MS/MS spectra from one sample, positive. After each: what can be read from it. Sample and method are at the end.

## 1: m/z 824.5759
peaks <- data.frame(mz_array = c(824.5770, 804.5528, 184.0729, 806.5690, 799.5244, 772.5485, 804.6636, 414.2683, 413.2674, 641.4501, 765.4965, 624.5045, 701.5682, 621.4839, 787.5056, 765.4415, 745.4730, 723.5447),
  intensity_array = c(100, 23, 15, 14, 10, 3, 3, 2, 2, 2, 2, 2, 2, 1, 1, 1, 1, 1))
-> Best ion formula, uncertain: C46H83NO9P+. This scan alone may not settle the call. tR 5.4 min.

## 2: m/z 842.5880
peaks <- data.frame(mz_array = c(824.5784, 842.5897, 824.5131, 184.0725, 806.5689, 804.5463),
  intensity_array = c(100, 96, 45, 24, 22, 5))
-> Precursor loses H2O to 824.5784, 2 H2O to 806.5689. Formula: undetermined. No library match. tR 5.4 min.

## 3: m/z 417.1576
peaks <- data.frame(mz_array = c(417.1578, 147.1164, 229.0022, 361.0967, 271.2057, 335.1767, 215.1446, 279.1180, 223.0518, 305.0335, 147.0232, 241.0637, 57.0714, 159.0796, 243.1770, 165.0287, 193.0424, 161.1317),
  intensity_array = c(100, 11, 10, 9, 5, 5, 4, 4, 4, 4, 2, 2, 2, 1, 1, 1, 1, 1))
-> [M+H]+ of C19H30O6P2, probably CC(C)(C)c1ccc(OP2OCC3(COP(O)OC3)CO2)c(C(C)(C)C)c1. Class: Benzene and substituted derivatives. Estimated probability 0.79. tR 5.4 min.
Peak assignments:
417.1578 C19H31O6P2+ precursor
361.0967 C15H23O6P2+
335.1767 C19H28O3P+
305.0335 C11H15O6P2+
229.0022 C5H11O6P2+
223.0518 C11H12O3P+
161.1317 C12H17+
159.0796 C11H11O+
147.1164 C11H15+
Ranked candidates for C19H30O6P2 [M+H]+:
CC(C)(C)c1ccc(OP2OCC3(COP(O)OC3)CO2)c(C(C)(C)C)c1, p=0.79
none of these, p=0.21

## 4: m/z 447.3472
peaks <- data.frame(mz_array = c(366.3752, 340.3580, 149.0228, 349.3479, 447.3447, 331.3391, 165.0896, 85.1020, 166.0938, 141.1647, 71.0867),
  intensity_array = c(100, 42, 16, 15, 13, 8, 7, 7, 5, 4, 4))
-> Ion formula C28H47O4+; adduct and structure open. This scan alone may not settle the call. Much of the strong signal is not assigned to this ion. tR 5.4 min.

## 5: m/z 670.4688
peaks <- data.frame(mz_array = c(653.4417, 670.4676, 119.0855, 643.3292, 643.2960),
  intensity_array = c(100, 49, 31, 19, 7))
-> Likely formula C40H60O7 ([M+NH4]+, ion C40H64NO7+). Estimated probability 0.77. tR 5.4 min.
Peak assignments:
670.4676 C40H64NO7+ precursor
653.4417 C40H61O7+
119.0855 C9H11+
Ranked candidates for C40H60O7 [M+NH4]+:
CCCCCCCCCCCCCCCCCC(=O)OCC(O)C1OC(c2ccc(C)cc2)OC2COC(c3ccc(C)cc3)OC21, p=0.30
CCCCCCCCCCCCCCCCCC(=O)OCC(O)C1OC(c2ccc(C)c(C)c2)OC2COC(c3ccccc3)OC21 (in silico), p=0.03
CCCCCCCCCCCCCCCC(=O)OCC(O)C1OC(c2ccc(CC)cc2)OC2COC(c3ccc(CC)cc3)OC21 (in silico), p=0.03
none of these, p=0.64

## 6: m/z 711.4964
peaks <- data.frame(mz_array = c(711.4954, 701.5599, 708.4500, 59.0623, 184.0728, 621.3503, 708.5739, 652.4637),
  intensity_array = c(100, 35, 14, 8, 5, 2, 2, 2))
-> Best ion formula, uncertain: C42H67N2O7+. Another ion of the same compound would help confirm this. tR 5.4 min.

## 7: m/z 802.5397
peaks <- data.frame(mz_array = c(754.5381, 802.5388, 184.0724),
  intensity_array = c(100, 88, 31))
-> Best ion formula, uncertain: C46H77NO8P+. tR 5.4 min.

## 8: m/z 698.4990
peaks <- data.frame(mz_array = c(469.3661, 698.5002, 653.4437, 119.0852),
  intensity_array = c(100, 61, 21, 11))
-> Fragments with one fitting formula: 119.0852 C9H11+. Formula candidates: C42H68NO7+, score 0.33. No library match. tR 5.5 min.

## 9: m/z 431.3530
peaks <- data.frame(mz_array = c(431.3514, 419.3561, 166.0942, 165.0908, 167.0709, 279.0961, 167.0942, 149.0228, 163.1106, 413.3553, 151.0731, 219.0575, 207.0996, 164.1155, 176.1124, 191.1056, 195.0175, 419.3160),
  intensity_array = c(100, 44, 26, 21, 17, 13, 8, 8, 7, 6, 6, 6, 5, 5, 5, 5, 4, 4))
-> Best ion formula, uncertain: C28H47O3+. tR 5.5 min.

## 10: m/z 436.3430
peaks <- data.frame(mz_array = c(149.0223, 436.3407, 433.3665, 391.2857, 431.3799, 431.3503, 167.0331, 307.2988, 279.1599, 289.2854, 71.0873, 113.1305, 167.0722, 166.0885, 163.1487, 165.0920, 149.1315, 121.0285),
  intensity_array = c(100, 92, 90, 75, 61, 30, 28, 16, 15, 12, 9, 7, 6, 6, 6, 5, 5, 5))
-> Best ion formula, uncertain: C26H46NO4+. tR 5.5 min.

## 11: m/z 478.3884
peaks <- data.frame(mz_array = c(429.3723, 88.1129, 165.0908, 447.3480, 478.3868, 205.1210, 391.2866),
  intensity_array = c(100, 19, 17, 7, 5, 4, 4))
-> Best ion formula, uncertain: C29H52NO4+. This scan alone may not settle the call. tR 5.5 min.

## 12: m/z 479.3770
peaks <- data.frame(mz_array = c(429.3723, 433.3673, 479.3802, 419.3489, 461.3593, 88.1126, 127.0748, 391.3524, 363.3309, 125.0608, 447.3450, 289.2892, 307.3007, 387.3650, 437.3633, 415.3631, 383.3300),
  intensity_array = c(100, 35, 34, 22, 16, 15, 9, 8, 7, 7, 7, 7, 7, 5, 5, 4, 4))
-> Best ion formula, uncertain: C29H51O5+. This scan alone may not settle the call. tR 5.5 min.

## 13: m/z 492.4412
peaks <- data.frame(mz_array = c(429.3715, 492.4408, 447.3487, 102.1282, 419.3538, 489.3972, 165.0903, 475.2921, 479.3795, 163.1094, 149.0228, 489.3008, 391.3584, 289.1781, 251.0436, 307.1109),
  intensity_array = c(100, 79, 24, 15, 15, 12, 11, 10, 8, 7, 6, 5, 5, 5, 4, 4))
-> Formula candidates: C31H58NO3+, score 0.58. Under C31H58NO3+: assigned ions: 429.3715 C29H49O2+, 419.3538 C27H47O3+, 391.3584 C26H47O2+, 165.0903 C10H13O2+, 102.1282 C6H16N+. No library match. tR 5.5 min.

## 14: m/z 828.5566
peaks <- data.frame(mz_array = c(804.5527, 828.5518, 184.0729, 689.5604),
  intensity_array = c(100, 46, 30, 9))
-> Best ion formula, uncertain: C48H79NO8P+. This scan alone may not settle the call. tR 5.5 min.

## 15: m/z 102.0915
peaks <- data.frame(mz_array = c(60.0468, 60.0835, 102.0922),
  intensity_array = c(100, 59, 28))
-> Best ion formula, uncertain: C5H12NO+. tR 5.5 min.

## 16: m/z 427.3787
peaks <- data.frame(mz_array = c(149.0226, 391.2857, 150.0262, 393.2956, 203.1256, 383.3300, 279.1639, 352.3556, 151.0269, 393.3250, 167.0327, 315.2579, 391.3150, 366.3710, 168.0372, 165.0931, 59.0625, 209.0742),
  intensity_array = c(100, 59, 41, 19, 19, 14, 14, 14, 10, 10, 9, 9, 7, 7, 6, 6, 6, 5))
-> Likely formula C26H50O4 ([M+H]+, ion C26H51O4+). Much of the strong signal is not assigned to this ion. tR 5.6 min.

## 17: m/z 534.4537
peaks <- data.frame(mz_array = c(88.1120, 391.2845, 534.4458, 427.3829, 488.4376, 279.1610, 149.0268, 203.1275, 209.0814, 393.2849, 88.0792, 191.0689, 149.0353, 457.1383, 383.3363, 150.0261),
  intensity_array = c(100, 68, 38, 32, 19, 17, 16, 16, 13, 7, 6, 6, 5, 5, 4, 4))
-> Best ion formula, uncertain: C33H60NO4+. This scan alone may not settle the call. Estimated probability 0.72. tR 5.6 min.
Peak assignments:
534.4458 C33H60NO4+ precursor
427.3829 C29H49NO+•
391.2845 C24H39O4+
279.1610 C16H23O4+
209.0814 C11H13O4+
203.1275 C10H19O4+
88.1120 C5H14N+

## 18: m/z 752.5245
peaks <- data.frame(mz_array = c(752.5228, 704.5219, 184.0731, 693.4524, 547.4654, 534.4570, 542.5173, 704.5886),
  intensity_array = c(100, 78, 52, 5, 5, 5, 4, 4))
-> Best ion formula, uncertain: C42H75NO8P+. tR 5.6 min.

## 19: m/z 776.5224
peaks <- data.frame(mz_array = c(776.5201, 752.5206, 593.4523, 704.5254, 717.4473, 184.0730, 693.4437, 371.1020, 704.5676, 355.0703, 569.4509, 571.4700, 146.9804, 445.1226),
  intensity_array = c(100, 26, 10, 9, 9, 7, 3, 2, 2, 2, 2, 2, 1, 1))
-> Best ion formula, uncertain: C44H75NO8P+. This scan alone may not settle the call. tR 5.6 min.

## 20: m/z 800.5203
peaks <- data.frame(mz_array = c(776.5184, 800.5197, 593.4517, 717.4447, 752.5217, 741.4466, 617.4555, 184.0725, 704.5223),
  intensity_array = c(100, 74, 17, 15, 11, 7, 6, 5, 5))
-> Best ion formula, uncertain: C44H76NNaO8P+. Another ion of the same compound would help confirm this. tR 5.6 min.

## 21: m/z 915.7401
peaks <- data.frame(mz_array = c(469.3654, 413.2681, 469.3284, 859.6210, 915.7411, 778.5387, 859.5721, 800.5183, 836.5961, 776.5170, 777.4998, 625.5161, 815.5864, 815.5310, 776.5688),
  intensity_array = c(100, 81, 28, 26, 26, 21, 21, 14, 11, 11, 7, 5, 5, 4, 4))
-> Ion formula C58H100NaO6+; adduct and structure open. This scan alone may not settle the call. Estimated probability 0.92. tR 5.6 min.
Peak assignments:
915.7411 C58H100NaO6+ precursor
469.3284 C28H46NaO4+

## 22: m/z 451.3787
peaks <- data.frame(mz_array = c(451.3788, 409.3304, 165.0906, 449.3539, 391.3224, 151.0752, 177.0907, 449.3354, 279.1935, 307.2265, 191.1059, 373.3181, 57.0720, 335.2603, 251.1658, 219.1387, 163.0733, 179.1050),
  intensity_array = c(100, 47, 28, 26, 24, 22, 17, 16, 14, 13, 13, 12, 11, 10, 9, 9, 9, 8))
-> Precursor loses C3H6 to 409.3304. Formula: undetermined. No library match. tR 5.6 min.

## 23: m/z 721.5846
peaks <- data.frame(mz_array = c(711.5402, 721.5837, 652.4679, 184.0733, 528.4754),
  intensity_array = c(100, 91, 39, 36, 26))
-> Best ion formula, uncertain: C39H82N2O7P+. This scan alone may not settle the call. tR 5.6 min.

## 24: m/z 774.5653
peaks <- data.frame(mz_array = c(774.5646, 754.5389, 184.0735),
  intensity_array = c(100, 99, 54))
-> Best ion formula, uncertain: C42H81NO9P+. tR 5.6 min.

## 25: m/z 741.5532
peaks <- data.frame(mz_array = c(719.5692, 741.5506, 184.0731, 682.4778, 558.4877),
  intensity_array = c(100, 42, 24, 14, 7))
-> Best ion formula, uncertain: C39H79N2NaO7P+. Much of the strong signal is not assigned to this ion. tR 5.6 min.

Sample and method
Species: Mus musculus
Treatment: maternal Western diet plus BPA
Material: plasma
Time: 10 months
Study: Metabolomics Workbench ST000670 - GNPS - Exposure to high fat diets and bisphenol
